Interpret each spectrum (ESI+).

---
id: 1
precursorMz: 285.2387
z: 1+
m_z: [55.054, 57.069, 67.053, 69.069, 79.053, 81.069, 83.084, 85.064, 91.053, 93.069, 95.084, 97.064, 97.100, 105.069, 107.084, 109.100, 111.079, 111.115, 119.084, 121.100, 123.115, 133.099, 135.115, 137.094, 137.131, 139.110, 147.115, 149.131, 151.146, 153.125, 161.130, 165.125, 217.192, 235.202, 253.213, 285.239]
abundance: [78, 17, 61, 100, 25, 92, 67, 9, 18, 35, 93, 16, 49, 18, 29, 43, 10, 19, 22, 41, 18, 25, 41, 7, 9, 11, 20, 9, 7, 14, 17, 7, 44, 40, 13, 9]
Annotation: Precursor loses CH4O to 253.213. Fragments with one fitting formula: 57.069 C4H9+, 55.054 C4H7+. No confident formula. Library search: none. tR 378 s.

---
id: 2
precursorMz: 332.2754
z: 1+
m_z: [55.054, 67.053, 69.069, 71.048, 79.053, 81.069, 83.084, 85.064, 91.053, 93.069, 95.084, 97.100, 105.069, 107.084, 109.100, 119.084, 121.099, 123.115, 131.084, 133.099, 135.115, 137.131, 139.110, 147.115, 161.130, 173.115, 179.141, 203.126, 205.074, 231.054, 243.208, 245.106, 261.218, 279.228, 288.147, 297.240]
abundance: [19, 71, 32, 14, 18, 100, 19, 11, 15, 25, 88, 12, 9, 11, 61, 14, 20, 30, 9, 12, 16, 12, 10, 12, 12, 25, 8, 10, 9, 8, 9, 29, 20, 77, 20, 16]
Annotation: Fragments with one fitting formula: 55.054 C4H7+. No confident formula. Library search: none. tR 375 s.

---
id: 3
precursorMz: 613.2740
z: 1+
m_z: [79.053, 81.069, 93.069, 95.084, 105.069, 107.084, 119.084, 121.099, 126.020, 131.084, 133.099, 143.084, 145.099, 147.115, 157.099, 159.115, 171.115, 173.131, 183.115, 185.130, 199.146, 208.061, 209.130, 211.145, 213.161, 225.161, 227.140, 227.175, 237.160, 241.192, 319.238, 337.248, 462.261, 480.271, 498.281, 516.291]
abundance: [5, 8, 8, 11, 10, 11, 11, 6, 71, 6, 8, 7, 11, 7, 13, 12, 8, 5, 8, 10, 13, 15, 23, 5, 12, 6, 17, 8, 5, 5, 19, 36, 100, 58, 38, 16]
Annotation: Ion formula probably C26H47N2O10S2+. The selected precursor is its M+2 isotope peak. Confidence 0.72. tR 376 s.

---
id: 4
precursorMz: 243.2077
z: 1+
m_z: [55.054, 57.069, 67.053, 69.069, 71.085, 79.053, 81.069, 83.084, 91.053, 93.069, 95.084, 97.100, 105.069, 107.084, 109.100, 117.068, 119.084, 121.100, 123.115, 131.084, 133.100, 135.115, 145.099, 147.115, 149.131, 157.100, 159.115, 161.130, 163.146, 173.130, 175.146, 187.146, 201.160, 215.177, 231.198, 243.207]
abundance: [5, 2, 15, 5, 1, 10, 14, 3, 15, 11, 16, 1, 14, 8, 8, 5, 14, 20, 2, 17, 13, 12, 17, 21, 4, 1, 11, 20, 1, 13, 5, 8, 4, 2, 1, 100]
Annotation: Ion formula probably C13H27N2O2+. This spectrum alone may not be enough to confirm it. tR 376 s.

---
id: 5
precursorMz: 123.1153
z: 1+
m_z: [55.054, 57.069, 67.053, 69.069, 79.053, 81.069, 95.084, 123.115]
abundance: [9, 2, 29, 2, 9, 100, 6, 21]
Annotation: Precursor loses C3H6 to 81.069, C4H8 to 67.053. Fragments with one fitting formula: 55.054 C4H7+. No confident formula. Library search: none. tR 377 s.

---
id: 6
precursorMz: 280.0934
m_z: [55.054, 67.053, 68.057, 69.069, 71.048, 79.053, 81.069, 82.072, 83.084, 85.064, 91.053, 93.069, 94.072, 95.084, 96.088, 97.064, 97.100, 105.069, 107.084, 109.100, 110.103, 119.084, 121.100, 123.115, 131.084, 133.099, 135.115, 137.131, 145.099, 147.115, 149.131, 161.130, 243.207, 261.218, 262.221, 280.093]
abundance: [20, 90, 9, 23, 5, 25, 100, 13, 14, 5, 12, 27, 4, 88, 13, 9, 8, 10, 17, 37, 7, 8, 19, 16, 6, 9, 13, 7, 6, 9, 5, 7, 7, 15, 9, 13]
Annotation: Ion formula probably C8H20NNaO6P+. This spectrum alone may not be enough to confirm it. tR 375 s.

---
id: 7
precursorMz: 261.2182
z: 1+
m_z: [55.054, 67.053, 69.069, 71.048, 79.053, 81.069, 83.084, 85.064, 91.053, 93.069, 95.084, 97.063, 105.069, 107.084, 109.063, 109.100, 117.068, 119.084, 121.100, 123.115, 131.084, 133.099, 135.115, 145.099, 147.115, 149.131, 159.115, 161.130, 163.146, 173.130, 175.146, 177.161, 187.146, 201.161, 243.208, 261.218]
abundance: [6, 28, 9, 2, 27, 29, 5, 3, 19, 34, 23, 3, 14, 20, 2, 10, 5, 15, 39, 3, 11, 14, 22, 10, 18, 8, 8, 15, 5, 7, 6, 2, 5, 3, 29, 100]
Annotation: Ion formula probably C13H29N2O3+. This spectrum alone may not be enough to confirm it. tR 375 s.

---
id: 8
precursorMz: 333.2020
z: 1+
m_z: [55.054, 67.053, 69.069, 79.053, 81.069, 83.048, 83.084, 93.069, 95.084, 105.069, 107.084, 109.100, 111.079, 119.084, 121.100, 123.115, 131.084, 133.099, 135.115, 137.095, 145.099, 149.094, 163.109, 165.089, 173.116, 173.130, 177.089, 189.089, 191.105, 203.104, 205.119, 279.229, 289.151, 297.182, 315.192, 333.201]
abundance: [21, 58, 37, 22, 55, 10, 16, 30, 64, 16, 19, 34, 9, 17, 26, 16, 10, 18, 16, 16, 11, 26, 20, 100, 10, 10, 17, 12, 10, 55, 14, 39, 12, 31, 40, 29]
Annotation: Precursor loses H2O to 315.192. Fragments with one fitting formula: 55.054 C4H7+. No confident formula. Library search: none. tR 374 s.

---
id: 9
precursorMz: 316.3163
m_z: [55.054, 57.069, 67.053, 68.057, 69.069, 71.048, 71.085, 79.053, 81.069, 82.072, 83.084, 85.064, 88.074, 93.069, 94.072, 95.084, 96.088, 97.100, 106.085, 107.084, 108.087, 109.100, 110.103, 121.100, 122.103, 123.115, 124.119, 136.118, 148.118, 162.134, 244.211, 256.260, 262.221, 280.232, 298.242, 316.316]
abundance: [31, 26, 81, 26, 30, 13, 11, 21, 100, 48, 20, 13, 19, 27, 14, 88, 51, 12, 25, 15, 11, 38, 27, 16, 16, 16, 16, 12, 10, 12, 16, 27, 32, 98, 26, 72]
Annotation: Fragments with one fitting formula: 57.069 C4H9+, 55.054 C4H7+. No confident formula. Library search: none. tR 378 s.

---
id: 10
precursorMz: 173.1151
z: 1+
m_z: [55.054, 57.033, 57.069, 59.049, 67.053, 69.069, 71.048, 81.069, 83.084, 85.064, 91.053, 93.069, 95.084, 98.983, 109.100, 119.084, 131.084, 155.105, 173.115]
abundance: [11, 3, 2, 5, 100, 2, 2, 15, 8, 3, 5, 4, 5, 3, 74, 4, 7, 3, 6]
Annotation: Precursor loses CH2O2 + H2O to 109.100. Fragments with one fitting formula: 59.049 C3H7O+, 55.054 C4H7+. No confident formula. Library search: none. tR 378 s.

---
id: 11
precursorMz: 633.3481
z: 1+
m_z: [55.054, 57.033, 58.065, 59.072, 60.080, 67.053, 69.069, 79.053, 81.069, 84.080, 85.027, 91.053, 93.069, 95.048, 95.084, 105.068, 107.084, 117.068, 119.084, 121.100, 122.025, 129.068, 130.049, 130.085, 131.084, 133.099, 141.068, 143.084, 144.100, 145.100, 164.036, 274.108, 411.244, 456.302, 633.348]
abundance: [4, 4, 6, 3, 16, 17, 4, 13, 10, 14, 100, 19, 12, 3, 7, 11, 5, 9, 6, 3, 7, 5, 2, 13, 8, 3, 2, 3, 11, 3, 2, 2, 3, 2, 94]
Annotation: Fragments with one fitting formula: 60.080 C3H10N+, 58.065 C3H8N+. No confident formula. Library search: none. tR 379 s.

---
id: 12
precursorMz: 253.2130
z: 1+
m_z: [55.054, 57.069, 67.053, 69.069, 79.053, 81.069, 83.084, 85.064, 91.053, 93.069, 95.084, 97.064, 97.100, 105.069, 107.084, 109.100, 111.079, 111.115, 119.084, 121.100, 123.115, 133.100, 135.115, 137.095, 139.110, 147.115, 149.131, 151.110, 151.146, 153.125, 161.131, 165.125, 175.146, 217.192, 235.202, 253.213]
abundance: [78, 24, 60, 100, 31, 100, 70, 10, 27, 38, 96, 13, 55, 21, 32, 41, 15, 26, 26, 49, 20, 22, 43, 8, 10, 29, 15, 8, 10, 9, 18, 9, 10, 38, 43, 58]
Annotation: Precursor loses H2O to 235.202, 2 H2O to 217.192. Fragments with one fitting formula: 57.069 C4H9+. No confident formula. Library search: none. tR 379 s.

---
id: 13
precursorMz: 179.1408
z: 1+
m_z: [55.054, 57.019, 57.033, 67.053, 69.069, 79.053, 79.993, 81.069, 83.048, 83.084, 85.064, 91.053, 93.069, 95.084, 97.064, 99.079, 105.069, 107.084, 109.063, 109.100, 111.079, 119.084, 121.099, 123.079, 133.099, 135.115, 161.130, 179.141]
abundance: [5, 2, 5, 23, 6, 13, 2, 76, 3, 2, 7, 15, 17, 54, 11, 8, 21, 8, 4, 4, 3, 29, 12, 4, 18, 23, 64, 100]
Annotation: Precursor loses H2O to 161.130, C2H6O to 133.099. Fragments with one fitting formula: 57.033 C3H5O+, 55.054 C4H7+. No confident formula. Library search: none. tR 377 s.

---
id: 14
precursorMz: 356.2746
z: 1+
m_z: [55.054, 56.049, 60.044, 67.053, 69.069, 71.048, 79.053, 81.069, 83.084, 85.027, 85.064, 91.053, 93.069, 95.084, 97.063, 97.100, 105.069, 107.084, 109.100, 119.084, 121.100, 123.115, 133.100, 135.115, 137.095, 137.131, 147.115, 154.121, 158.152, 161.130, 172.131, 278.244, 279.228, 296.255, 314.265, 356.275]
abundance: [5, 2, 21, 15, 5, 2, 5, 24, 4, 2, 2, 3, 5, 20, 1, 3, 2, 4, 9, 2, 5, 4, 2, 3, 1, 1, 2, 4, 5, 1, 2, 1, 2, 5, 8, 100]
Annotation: Fragments with one fitting formula: 60.044 C2H6NO+, 56.049 C3H6N+, 55.054 C4H7+. No confident formula. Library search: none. tR 376 s.

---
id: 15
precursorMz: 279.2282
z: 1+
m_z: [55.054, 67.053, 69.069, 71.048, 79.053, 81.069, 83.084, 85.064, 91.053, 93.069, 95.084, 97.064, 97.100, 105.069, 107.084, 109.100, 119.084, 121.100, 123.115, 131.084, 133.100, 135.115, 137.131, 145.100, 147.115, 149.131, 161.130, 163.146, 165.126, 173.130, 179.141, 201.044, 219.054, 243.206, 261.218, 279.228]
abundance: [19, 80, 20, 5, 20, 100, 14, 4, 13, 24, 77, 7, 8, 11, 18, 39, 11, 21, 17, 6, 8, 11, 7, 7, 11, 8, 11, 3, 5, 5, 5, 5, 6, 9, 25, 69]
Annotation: Precursor loses H2O to 261.218. Fragments with one fitting formula: 55.054 C4H7+. No confident formula. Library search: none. tR 377 s.

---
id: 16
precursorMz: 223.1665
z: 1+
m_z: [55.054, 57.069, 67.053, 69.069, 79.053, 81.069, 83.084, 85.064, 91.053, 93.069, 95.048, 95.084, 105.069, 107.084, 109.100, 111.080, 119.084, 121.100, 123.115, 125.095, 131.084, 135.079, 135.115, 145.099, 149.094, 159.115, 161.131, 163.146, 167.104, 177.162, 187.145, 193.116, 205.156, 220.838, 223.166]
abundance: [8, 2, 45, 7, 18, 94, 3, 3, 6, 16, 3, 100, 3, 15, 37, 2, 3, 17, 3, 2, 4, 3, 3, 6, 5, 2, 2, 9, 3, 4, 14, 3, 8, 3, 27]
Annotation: Precursor loses 2 H2O to 187.145. Fragments with one fitting formula: 55.054 C4H7+. No confident formula. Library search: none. tR 378 s.

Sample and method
Organism: Mus musculus
MS platform: Q Exactive
Sample metadata: strain: C57BL/6J; method: Q Exactive; material: feces
Title: Hyperglycemic Gut Antibiotic Resilience
